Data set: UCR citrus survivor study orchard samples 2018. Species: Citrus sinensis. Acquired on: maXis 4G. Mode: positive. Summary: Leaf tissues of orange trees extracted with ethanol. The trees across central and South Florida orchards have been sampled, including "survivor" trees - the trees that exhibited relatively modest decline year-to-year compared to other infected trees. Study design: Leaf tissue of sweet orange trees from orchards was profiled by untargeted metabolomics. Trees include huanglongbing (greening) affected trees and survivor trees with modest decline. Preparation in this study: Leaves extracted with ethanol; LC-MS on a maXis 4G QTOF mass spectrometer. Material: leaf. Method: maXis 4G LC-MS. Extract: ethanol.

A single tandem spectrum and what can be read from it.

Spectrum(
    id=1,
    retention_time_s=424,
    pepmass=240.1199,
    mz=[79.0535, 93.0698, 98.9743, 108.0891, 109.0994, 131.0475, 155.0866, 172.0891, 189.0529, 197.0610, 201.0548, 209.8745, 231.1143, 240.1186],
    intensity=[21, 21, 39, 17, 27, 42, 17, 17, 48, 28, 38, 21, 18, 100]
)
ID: No confident match or formula.
